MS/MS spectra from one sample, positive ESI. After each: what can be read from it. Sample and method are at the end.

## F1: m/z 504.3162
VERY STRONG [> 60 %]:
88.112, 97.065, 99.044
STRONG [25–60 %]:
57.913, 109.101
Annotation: Ion formula probably C25H46NO9+. (p = 0.56) The spectrum may be mixed. It comes off at 0.1 min. Collision energy 30.
Peak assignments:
  m/z 88.112 C5H14N+
  m/z 97.065 C6H9O+
  m/z 99.044 C5H7O2+
  m/z 109.101 C8H13+
Ranked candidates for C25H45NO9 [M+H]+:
  Pederin, C=C1CC(OC)(C(O)C(=O)NC(OC)C2CC(O)C(C)(C)C(CC(COC)OC)O2)OC(C)C1C, p=0.30
  something else, p=0.70

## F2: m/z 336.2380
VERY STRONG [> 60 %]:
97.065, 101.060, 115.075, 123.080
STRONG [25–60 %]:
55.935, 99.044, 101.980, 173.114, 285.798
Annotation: Ion formula probably C16H34NO6+. (p = 0.84) The spectrum may be mixed. It comes off at 0.1 min. Collision energy 30.
Peak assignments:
  m/z 97.065 C6H9O+
  m/z 99.044 C5H7O2+
  m/z 101.060 C5H9O2+
  m/z 115.075 C6H11O2+
  m/z 123.080 C8H11O+

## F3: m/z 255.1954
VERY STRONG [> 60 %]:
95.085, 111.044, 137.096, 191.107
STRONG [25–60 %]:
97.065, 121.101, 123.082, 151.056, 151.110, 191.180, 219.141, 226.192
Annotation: Ion formula probably C15H27O3+. (p = 0.88) The spectrum may be mixed. It comes off at 0.1 min. Collision energy 30.
Peak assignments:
  m/z 95.085 C7H11+ loss of C8H16O3
  m/z 97.065 C6H9O+ loss of C9H18O2
  m/z 111.044 C6H7O2+ loss of C9H20O
  m/z 121.101 C9H13+ loss of C6H14O3
  m/z 137.096 C9H13O+ loss of C6H14O2
  m/z 191.180 C14H23+ loss of CH2O2 + H2O

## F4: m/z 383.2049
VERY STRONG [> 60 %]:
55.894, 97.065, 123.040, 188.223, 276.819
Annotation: Ion formula probably C18H32NaO7+. Another ion of the same compound would help confirm this. The spectrum may be mixed. It comes off at 0.3 min. Collision energy 30.

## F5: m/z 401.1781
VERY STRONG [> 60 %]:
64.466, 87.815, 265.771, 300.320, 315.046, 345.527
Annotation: Ion formula probably C17H30NaO9+. Another ion of the same compound would help confirm this. Much of the strong signal is not assigned to this ion. The spectrum may be mixed. It comes off at 0.4 min. Collision energy 30.

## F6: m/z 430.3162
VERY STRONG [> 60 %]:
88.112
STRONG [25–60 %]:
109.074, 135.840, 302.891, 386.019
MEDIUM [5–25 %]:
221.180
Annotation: Small ions: 88.112 C5H14N+. Tentative formulas, best first: C23H44NO6+ (score 0.12, explains 28%). The spectrum may be mixed. It comes off at 0.5 min. Collision energy 30.

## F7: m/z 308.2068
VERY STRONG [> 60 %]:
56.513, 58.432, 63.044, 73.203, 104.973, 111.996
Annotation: Ion formula probably C14H30NO6+. Another ion of the same compound would help confirm this. Much of the strong signal is not assigned to this ion. The spectrum may be mixed. It comes off at 0.5 min. Collision energy 30.

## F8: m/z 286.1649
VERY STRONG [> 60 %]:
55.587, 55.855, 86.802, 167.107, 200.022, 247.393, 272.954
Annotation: Ion formula probably C14H24NO5+. Another ion of the same compound would help confirm this. Much of the strong signal is not assigned to this ion. The spectrum may be mixed. It comes off at 0.5 min. Collision energy 30.

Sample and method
Source: Caenorhabditis elegans
Acquired on: Thermo Orbitrap ID-X Tribrid
Run details: material: whole worms (day 1 adults); time: day 1 adult; method: positive mode lipidomics, C18; medium: NGM plates with OP50, 51 mM NaCl; genotype: wild type; chromatography: Reversed phase; Thermo Accucore Vanquish C18+ UHPLC (100 x 2.1mm, 1.5um)
Study: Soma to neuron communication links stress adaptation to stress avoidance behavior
